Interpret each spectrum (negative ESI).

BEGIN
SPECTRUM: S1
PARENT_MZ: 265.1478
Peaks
96.9601/100 HO4S-
265.1480/71 precursor
END
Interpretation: Likely Dodecyl sulfate, CCCCCCCCCCCCOS(=O)(=O)O or a close isomer (C12H26O4S, [M-H]-).
Candidates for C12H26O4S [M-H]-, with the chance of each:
  Dodecyl sulfate, CCCCCCCCCCCCOS(=O)(=O)O 0.79
  something else 0.21

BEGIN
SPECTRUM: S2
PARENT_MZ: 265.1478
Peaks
96.9601/100 HO4S-
265.1480/70 precursor
END
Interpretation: Likely Dodecyl sulfate, CCCCCCCCCCCCOS(=O)(=O)O or a close isomer (C12H26O4S, [M-H]-).
Candidates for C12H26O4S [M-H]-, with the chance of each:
  Dodecyl sulfate, CCCCCCCCCCCCOS(=O)(=O)O 0.79
  something else 0.21

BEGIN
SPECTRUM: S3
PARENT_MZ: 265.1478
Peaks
96.9601/100 HO4S-
265.1480/62 precursor
END
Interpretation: Likely Dodecyl sulfate, CCCCCCCCCCCCOS(=O)(=O)O or a close isomer (C12H26O4S, [M-H]-).
Candidates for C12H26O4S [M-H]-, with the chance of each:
  Dodecyl sulfate, CCCCCCCCCCCCOS(=O)(=O)O 0.79
  something else 0.21

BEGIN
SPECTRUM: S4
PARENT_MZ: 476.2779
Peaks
279.2331/100 C18H31O2-
476.2783/74 precursor
END
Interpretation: C23H43NO7P-; most likely C23H44NO7P as [M-H]-. No structure assigned.

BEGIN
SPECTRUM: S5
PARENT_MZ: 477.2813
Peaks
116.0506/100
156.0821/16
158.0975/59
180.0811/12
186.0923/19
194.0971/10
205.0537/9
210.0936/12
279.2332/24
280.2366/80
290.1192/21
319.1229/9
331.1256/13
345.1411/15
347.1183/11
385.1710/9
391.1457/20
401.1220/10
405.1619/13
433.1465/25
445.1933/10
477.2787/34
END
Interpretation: Probably LPE 18:2, C23H44NO7P, as [M-H]-. What was isolated is the M+1 isotope of that ion.

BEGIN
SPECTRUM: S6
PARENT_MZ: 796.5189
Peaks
96.0091/22 C4H2NO2-
157.1346/18 C8H17N2O-
235.1815/16 C14H23N2O-
252.2083/30 C14H26N3O-
270.2189/25 C14H28N3O2-
410.2778/31 C20H36N5O4-
708.5031/39 C36H66N7O7- (C3H4O3 lost)
734.5125/23
760.5007/15 C39H66N7O8- (2 H2O lost)
778.5099/35 C39H68N7O9- (H2O lost)
796.5205/100 precursor
END
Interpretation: Ion formula probably C39H70N7O10-.

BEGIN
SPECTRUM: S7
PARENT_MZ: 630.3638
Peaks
299.1730/15 C13H23N4O4-
594.3876/89 C30H52N5O7- (HCl lost)
630.3644/100 precursor
END
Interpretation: C30H53ClN5O7-; most likely C30H53N5O7 as [M+Cl]-. No structure assigned.
Candidates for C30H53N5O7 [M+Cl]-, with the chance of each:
  CCCCCCCC1OC(=O)C(CC(C)C)NC(=O)C(C(C)C)NC(=O)C(C)NC(=O)C(C)NC(=O)CNC(=O)C1C 0.09
  emericellamide D, CCCCCCC(C)C1CC(=O)NCC(=O)NC(C(C)C)C(=O)NC(CC(C)C)C(=O)NC(C)C(=O)NC(C)C(=O)O1 0.09
  emericellamide C, CCCCCCCC1OC(=O)C(C)NC(=O)C(C)NC(=O)C(CC(C)C)NC(=O)C(C(C)C)NC(=O)CNC(=O)C1C 0.05
  CCCCCCCCC1CC(=O)NCC(=O)NC(C(C)C)C(=O)NC(CC(C)C)C(=O)NC(C)C(=O)NC(C)C(=O)O1 (in silico) 0.03
  something else 0.74

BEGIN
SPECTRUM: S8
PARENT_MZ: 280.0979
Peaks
140.0508/5 C10H6N-
208.1135/29 C15H14N- (C2O3 lost)
280.0983/100 precursor
END
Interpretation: C17H14NO3-; most likely C17H15NO3 as [M-H]-. No structure assigned.
Candidates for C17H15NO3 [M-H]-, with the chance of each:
  CC(C)=C1C(=O)OC(=O)C1=Cc1cn(C)c2ccccc12 0.08
  3-(1,2-dimethylindol-3-yl)-4-prop-1-enylfuran-2,5-dione, CC=CC1=C(c2c(C)n(C)c3ccccc23)C(=O)OC1=O 0.05
  something else 0.87

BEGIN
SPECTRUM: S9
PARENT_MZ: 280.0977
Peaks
140.0506/5 C10H6N-
208.1133/28 C15H14N- (C2O3 lost)
280.0981/100 precursor
END
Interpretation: C17H14NO3-; most likely C17H15NO3 as [M-H]-. No structure assigned.
Candidates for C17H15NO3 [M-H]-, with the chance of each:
  CC(C)=C1C(=O)OC(=O)C1=Cc1cn(C)c2ccccc12 0.08
  3-(1,2-dimethylindol-3-yl)-4-prop-1-enylfuran-2,5-dione, CC=CC1=C(c2c(C)n(C)c3ccccc23)C(=O)OC1=O 0.05
  something else 0.87

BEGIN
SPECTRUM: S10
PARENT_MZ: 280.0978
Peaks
140.0507/96 C10H6N-
208.1133/74 C15H14N- (C2O3 lost)
280.0980/100 precursor
END
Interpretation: C17H14NO3-; most likely C17H15NO3 as [M-H]-. No structure assigned.
Candidates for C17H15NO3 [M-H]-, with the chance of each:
  CC(C)=C1C(=O)OC(=O)C1=Cc1cn(C)c2ccccc12 0.08
  3-(1,2-dimethylindol-3-yl)-4-prop-1-enylfuran-2,5-dione, CC=CC1=C(c2c(C)n(C)c3ccccc23)C(=O)OC1=O 0.05
  something else 0.87

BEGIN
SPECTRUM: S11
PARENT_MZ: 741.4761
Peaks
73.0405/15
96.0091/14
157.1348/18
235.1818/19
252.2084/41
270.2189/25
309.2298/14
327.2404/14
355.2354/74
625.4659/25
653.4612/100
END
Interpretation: Low-mass fragments fit 157.1348 C8H17N2O-, 96.0091 C4H2NO2-, 73.0405 C2H5N2O-. Candidate ion formulas, none certain: C36H65N6O10- 0.25.

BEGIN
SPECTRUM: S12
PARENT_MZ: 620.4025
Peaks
72.0453/8 C3H6NO-
73.0405/7 C2H5N2O-
78.9589/11
88.0404/16 C3H6NO2-
115.0877/11 C5H11N2O-
129.0670/8 C5H9N2O2-
129.1033/9 C6H13N2O-
193.1345/14 C11H17N2O-
210.1611/27 C11H20N3O-
228.1716/21 C11H22N3O2-
267.1827/9 C13H23N4O2-
341.2193/100 C16H29N4O4-
410.2408/6 C19H32N5O5-
495.3553/15 C26H47N4O5-
620.4077/31 precursor
END
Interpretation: C32H54N5O7-; most likely C32H55N5O7 as [M-H]-. No structure assigned.

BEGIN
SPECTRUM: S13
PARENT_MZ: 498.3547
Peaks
271.2278/5 C16H31O3-
272.2313/1
498.3548/100 precursor
END
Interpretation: C26H48N3O6-; most likely C26H49N3O6 as [M-H]-. No structure assigned. A better scan would help confirm this.

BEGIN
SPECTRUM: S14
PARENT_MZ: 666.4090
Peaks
341.2197/51 C16H29N4O4-
495.3554/19
620.4041/100 C32H54N5O7- (CH2O2 lost)
END
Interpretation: Ion formula C33H56N5O9-; adduct and structure open.

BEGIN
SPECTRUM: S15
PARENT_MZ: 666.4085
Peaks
341.2192/53
495.3548/19
620.4031/100 C32H54N5O7- (CH2O2 lost)
END
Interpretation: Ion formula C33H56N5O9-; adduct and structure open.

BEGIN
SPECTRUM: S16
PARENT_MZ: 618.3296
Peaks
115.0877/9 C5H11N2O-
119.0502/12 C8H7O-
141.0670/14 C6H9N2O2-
145.0534/7
155.0828/7 C7H11N2O2-
179.1191/30 C10H15N2O-
196.1456/19 C10H18N3O-
214.1564/22 C10H20N3O2-
253.1672/20 C12H21N4O2-
297.1568/21 C13H21N4O4-
377.2199/7 C19H29N4O4-
403.2021/15 C25H27N2O3-
549.2599/73 C29H35N5O6-•
618.3303/100 precursor
END
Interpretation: Ion formula probably C34H44N5O6-.

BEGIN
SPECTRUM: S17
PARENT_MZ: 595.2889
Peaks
78.9589/67 O3P-
152.9958/67 C3H6O5P-
279.2329/24 C18H31O2-
595.2889/100 precursor
END
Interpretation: Probably LPI 18:2, C27H49O12P, as [M-H]-.

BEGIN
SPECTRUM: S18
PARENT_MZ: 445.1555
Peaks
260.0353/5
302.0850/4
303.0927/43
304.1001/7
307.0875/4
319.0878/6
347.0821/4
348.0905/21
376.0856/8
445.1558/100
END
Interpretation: Candidate ion formulas, none certain: C29H21N2O3- 0.81. The first would be C29H22N2O3 as [M-H]-.

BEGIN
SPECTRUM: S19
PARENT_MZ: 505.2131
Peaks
78.9589/24
279.2329/32
280.2365/73
311.0829/58 C20H11N2O2-
340.0854/28 C21H12N2O3-•
409.1559/56 C26H21N2O3- (C6H8O lost)
505.2124/100 precursor
END
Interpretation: C32H29N2O4-; most likely C32H30N2O4 as [M-H]-. No structure assigned. A better scan would help confirm this.

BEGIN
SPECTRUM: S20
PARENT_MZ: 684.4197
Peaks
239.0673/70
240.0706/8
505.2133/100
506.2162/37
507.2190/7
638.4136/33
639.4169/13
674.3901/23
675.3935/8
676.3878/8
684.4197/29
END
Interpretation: Ion formula C33H58N5O10-; adduct and structure open. A better scan would help confirm this. Some main peaks are unassigned, so the spectrum may be mixed.

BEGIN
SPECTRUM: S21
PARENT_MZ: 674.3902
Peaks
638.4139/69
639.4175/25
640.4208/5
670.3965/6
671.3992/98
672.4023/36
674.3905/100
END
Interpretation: Ion formula C32H57ClN5O8-; adduct and structure open. A better scan would help confirm this.

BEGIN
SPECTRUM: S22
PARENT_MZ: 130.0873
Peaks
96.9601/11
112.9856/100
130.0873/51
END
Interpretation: Ion formula probably C6H12NO2-. Some main peaks are unassigned, so the spectrum may be mixed.
